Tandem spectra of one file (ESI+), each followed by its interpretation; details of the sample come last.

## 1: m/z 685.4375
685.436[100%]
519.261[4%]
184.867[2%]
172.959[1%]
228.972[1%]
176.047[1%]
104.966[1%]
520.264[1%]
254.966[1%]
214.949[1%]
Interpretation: Tentative composition C42H63NaO4P+. This ion alone may not settle the call. It comes off at 6.9 min.

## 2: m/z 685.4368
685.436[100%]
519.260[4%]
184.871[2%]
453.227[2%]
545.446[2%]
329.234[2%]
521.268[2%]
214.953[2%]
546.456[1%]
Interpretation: Tentative composition C42H63NaO4P+. This ion alone may not settle the call. It comes off at 6.6 min.

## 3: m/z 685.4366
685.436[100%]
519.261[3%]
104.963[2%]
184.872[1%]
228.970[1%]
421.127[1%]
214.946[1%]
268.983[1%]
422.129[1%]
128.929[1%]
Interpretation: Tentative composition C42H63NaO4P+. This ion alone may not settle the call. It comes off at 6.8 min.

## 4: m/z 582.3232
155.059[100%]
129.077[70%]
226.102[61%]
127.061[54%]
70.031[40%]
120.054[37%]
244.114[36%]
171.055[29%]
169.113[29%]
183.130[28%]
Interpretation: No annotation. It comes off at 2.5 min.

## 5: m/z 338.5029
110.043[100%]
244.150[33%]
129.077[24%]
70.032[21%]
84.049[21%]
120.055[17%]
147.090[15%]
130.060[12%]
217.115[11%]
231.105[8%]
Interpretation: Unknown. It comes off at 3.8 min.

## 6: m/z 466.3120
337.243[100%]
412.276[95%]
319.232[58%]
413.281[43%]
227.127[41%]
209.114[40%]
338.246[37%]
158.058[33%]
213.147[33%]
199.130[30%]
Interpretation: Unassigned. It comes off at 3.8 min.

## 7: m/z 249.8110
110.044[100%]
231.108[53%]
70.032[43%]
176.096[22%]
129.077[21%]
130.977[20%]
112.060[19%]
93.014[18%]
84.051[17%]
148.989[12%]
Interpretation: Not annotated. It comes off at 3.9 min.

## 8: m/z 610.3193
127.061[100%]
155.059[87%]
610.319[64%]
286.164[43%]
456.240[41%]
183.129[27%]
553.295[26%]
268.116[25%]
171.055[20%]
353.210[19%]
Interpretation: No annotation. It comes off at 2.2 min.

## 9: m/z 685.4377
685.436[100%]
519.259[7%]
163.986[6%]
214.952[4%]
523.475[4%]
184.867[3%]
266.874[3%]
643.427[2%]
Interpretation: Composition C42H63NaO4P+; not identified further. This ion alone may not settle the call. It comes off at 6.5 min.

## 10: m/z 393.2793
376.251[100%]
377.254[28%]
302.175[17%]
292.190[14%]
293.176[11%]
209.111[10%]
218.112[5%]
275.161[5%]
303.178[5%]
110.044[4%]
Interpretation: Candidate ion formulas, none certain: C19H41N2O4S+ (34% of fragment height). Mass differences fit NH3 to 376.251. It comes off at 4.4 min.

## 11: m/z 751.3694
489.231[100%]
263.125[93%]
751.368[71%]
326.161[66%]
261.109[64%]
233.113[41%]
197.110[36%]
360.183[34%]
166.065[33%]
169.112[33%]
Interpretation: Tentative composition C38H51N6O10+. The call may need more than this one scan. Confidence 0.66. It comes off at 3.1 min.
Ranked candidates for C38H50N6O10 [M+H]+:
  CC(C)C(NC(=O)C1CCCN1C(=O)C(N)Cc1ccc(O)cc1)C(=O)NC(CCC(=O)O)C(=O)N1CCCC1C(=O)NC(Cc1ccccc1)C(=O)O 0.49
  not listed 0.51
Fragment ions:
  166.065 C12H8N+
  233.113 C9H17N2O5+
  261.109 C11H13N6O2+
  263.125 C11H15N6O2+
  489.231 C19H33N6O9+
  751.368 C38H51N6O10+ (precursor)

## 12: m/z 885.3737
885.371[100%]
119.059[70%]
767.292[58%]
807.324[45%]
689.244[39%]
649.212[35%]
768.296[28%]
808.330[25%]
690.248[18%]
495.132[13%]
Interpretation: Tentative composition C42H61O20+. This ion alone may not settle the call. It comes off at 6.6 min.

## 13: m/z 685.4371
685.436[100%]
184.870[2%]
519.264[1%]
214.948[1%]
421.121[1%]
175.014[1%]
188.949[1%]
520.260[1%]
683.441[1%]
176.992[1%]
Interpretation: Tentative composition C42H63NaO4P+. This ion alone may not settle the call. It comes off at 6.9 min.

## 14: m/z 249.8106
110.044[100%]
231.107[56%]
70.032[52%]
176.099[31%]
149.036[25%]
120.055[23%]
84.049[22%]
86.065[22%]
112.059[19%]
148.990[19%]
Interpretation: No annotation. It comes off at 3.9 min.

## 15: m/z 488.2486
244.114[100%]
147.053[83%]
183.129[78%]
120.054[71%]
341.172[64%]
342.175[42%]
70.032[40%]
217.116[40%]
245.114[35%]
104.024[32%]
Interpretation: No annotation. It comes off at 2.2 min.

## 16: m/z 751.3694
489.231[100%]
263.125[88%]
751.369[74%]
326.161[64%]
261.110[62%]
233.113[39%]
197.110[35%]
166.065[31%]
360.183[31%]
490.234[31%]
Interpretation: Tentative composition C38H51N6O10+. The call may need more than this one scan. Confidence 0.67. It comes off at 3.0 min.
Ranked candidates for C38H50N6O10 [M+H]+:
  CC(C)C(NC(=O)C1CCCN1C(=O)C(N)Cc1ccc(O)cc1)C(=O)NC(CCC(=O)O)C(=O)N1CCCC1C(=O)NC(Cc1ccccc1)C(=O)O 0.49
  not listed 0.51
Fragment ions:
  166.065 C12H8N+
  233.113 C9H17N2O5+
  261.110 C11H13N6O2+
  263.125 C11H15N6O2+
  489.231 C19H33N6O9+
  751.369 C38H51N6O10+ (precursor)

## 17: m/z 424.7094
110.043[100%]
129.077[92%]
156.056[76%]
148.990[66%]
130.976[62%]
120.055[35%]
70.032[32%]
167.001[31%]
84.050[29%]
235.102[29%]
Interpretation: No confident match or formula. It comes off at 4.0 min.

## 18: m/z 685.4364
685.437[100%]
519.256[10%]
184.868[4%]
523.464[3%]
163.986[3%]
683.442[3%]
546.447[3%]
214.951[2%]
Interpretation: Composition C42H63NaO4P+; not identified further. This ion alone may not settle the call. It comes off at 6.5 min.

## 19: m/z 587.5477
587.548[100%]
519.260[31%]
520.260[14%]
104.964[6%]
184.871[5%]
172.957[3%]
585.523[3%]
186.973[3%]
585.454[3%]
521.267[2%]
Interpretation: Reads as inorganic or metal-containing ion. This scan alone may not settle the call. Confidence 0.78. It comes off at 7.0 min.

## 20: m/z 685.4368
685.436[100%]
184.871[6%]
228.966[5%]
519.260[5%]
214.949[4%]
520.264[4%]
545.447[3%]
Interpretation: Composition C42H63NaO4P+; not identified further. This ion alone may not settle the call. It comes off at 6.5 min.

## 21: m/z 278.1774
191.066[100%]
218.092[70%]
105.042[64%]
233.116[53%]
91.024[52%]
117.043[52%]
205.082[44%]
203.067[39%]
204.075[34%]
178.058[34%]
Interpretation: Unknown. It comes off at 3.9 min.

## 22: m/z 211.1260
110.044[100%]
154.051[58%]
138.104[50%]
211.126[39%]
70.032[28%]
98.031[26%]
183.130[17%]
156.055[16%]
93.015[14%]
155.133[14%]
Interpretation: Unassigned. It comes off at 3.7 min.

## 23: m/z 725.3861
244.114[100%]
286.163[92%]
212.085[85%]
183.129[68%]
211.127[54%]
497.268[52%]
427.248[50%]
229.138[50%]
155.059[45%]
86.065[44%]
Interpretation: Unknown. It comes off at 2.9 min.

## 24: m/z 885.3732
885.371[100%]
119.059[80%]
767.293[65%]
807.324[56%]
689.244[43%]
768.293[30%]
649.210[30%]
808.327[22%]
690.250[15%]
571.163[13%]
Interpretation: Tentative composition C42H61O20+. This ion alone may not settle the call. It comes off at 6.6 min.

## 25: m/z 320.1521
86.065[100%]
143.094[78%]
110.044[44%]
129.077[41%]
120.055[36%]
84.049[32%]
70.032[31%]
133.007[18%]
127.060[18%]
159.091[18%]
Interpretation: Small ions: 159.091 C10H11N2+. Often a marker: 159.091 (tryptophan immonium); isomers are possible. It comes off at 2.2 min.

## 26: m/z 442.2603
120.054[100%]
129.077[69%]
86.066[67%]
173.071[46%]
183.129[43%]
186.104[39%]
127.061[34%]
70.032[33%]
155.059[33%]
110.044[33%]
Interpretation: No confident match or formula. It comes off at 2.6 min.

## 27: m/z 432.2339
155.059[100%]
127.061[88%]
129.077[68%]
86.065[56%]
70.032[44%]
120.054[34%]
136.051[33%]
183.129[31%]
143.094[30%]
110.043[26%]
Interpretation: No confident match or formula. It comes off at 2.3 min.

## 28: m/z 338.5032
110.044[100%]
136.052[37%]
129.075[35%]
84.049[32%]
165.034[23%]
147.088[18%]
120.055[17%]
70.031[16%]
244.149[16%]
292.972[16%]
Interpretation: Not annotated. It comes off at 4.4 min.

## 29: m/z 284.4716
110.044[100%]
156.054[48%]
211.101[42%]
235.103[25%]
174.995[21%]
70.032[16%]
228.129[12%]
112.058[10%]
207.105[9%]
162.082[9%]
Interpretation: Not annotated. It comes off at 3.8 min.

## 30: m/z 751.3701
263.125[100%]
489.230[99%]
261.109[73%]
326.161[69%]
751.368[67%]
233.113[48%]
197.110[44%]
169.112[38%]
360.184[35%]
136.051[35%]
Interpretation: Tentative composition C38H51N6O10+. The call may need more than this one scan. Confidence 0.54. It comes off at 3.1 min.
Ranked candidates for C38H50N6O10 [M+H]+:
  CC(C)C(NC(=O)C1CCCN1C(=O)C(N)Cc1ccc(O)cc1)C(=O)NC(CCC(=O)O)C(=O)N1CCCC1C(=O)NC(Cc1ccccc1)C(=O)O 0.35
  not listed 0.65
Fragment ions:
  233.113 C9H17N2O5+
  263.125 C11H15N6O2+
  489.230 C19H33N6O9+
  751.368 C38H51N6O10+ (precursor)

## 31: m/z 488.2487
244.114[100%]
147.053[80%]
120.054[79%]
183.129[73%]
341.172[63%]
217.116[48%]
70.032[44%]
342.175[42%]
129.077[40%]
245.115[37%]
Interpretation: No confident match or formula. It comes off at 2.2 min.

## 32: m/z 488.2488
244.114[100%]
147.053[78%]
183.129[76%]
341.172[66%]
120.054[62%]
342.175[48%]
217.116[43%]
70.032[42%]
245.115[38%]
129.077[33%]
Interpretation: Unknown. It comes off at 2.2 min.

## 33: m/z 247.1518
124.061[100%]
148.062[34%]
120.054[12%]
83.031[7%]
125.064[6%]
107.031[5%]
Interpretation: No confident match or formula. It comes off at 6.4 min.

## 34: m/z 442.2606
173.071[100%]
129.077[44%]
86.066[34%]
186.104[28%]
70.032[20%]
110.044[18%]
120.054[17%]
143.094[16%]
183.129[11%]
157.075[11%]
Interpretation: No confident match or formula. It comes off at 2.6 min.

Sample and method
MS platform: impact HD
Preparation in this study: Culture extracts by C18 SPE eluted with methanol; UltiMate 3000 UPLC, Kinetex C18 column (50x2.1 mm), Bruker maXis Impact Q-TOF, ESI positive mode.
Study design: Paenibacillus cultures were grown in nutrient broth or BHI medium supplemented with coffee extracts or other additives (S1, S2) at several doses. Cultures were sampled at 48 h and 96 h to see how additives change the metabolome.
Sample: time: 48 h; medium: Nutrient Broth; run type: medium control; material: bacterial culture extract
Project: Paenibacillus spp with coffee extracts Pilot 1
